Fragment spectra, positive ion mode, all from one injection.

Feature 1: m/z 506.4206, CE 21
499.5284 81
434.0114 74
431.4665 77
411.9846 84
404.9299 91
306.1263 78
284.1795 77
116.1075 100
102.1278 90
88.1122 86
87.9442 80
Tentative composition C31H56NO4+. Some main peaks are unassigned, so the spectrum may be mixed. The spectrum may be mixed. RT = 27.9 min

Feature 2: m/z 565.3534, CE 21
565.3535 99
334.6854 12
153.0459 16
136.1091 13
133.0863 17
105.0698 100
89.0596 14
No formula scored well. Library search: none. RT = 26.6 min

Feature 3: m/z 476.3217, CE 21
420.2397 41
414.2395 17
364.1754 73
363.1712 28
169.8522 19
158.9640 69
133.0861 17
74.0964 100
No formula scored well. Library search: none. The spectrum may be mixed. RT = 26.8 min

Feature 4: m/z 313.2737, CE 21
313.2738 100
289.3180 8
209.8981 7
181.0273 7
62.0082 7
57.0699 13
Tentative composition C19H37O3+. May be an in-source fragment. RT = 26.9 min

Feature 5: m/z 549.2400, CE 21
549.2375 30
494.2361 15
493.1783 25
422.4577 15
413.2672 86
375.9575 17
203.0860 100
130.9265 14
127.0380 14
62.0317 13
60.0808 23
Losses from the precursor: C4H8 to 493.1783. No formula scored well. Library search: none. RT = 27.5 min

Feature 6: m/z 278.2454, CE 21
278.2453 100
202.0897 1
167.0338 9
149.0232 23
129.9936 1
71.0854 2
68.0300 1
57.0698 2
Tentative composition C16H33NNaO+. Another ion of the same compound would help confirm this. RT = 27.0 min

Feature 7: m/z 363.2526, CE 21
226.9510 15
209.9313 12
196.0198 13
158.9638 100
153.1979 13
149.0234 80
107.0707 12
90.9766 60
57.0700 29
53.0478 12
No formula scored well. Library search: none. The spectrum may be mixed. RT = 27.2 min

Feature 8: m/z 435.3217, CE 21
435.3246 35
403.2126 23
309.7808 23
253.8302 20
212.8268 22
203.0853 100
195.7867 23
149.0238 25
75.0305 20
Formula candidates: C25H43N2O4+, score 0.12. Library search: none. RT = 27.5 min

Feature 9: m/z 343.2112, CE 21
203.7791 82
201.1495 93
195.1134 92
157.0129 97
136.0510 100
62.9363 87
Tentative composition C18H31O6+. Another ion of the same compound would help confirm this. RT = 26.8 min

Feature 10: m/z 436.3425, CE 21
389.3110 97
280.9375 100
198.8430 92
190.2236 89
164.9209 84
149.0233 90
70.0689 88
Tentative composition C26H46NO4+. A better scan would help confirm this. Some main peaks are unassigned, so the spectrum may be mixed. The spectrum may be mixed. RT = 27.2 min

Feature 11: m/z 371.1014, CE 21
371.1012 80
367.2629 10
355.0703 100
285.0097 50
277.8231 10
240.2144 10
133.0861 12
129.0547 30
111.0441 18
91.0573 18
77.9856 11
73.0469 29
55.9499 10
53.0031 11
Likely siloxane background ion. The spectrum may be mixed. RT = 26.9 min

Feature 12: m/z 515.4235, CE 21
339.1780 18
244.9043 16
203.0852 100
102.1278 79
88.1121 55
No formula scored well. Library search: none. RT = 26.7 min

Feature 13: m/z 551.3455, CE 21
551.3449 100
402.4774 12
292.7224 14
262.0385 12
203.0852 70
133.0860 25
Formula candidates: C26H52N2O8P+, score 0.11. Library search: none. RT = 26.7 min

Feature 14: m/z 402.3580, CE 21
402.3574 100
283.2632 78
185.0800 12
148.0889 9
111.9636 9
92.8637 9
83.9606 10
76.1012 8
Tentative composition C23H48NO4+. A better scan would help confirm this. RT = 26.8 min.
Annotated peaks: 148.0889 C10H12O+•; 283.2632 C18H35O2+ loss of C5H13NO2; 402.3574 precursor

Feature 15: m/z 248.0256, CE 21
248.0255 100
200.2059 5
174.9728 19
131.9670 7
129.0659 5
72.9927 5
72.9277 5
Likely formula C8H10ClN3O2S ([M+H]+, ion C8H11ClN3O2S+). RT = 27.7 min.
Annotated peaks: 129.0659 C5H9N2O2+ loss of C3H2ClNS; 131.9670 C4H3ClNS+ loss of C4H8N2O2; 174.9728 C5H4ClN2OS+ loss of C3H7NO; 248.0255 precursor

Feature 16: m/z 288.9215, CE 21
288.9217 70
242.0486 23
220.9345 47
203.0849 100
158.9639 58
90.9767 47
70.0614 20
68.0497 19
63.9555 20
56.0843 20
Likely inorganic or metal-containing ion. RT = 27.3 min

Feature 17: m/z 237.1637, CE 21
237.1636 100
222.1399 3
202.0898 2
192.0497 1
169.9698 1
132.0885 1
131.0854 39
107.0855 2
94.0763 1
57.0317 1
No formula scored well. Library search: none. RT = 27.8 min

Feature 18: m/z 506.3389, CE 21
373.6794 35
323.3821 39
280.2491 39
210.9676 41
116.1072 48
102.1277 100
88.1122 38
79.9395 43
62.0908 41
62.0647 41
Composition C29H49NO4P+; not identified further. Another ion of the same compound would help confirm this. Some main peaks are unassigned, so the spectrum may be mixed. The spectrum may be mixed. RT = 27.6 min

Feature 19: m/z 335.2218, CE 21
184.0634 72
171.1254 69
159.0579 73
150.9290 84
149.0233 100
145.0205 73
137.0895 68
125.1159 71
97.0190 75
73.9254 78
Tentative composition C20H31O4+. Some main peaks are unassigned, so the spectrum may be mixed. RT = 26.9 min

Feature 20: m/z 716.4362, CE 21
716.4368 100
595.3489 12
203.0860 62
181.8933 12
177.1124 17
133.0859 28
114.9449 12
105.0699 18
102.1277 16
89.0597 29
Formula candidates: C40H62NO10+, score 0.51. Under C40H62NO10+: fragments: 595.3489 C32H51O10+, 203.0860 C16H11+, 105.0699 C8H9+, 102.1277 C6H16N+. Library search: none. RT = 26.6 min

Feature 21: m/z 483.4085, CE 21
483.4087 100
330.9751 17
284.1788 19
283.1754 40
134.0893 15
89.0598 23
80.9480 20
Composition C25H56NO7+; not identified further. The selected precursor is its M+1 isotope peak. RT = 26.9 min

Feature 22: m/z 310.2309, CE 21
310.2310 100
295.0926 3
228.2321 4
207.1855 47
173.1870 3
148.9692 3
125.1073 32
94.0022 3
Tentative composition C17H32N3S+. RT = 27.0 min.
Annotated peaks: 125.1073 C7H13N2+ loss of C10H19NS; 207.1855 C13H23N2+ loss of C4H9NS; 310.2310 precursor

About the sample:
Species: Homo sapiens; human cytomegalovirus
Instrument: Thermo Orbitrap Exploris 240
Material: cultured primary fibroblast cells
Treatment: HCMV infection with vehicle (water)
Strain: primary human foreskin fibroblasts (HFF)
Method: positive mode, reversed phase C18
Time: 72 hours post infection
This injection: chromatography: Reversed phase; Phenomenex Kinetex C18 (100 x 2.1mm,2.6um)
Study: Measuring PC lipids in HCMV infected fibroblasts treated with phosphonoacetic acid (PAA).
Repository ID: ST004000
